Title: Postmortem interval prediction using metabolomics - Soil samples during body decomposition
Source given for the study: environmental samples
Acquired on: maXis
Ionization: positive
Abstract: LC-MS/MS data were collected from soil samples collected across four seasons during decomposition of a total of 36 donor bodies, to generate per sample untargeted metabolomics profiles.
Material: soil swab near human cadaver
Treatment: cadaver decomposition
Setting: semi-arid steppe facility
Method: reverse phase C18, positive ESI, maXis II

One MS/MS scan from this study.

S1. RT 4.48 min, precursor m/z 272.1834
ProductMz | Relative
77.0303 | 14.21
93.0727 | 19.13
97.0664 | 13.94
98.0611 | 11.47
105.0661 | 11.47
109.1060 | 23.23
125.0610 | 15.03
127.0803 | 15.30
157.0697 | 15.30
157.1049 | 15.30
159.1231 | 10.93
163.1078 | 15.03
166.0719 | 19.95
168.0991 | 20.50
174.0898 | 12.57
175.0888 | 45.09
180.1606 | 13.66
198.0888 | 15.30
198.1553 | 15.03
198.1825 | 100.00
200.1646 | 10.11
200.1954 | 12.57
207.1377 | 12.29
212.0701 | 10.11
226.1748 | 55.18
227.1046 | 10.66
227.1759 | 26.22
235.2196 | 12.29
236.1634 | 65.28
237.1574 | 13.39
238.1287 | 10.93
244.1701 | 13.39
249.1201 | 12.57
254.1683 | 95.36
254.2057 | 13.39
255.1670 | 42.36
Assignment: Neutral losses: 2 H2O to 236.1634, C2H2O3 to 198.1825. Fragments with one fitting formula: 97.0664 C6H9O+.
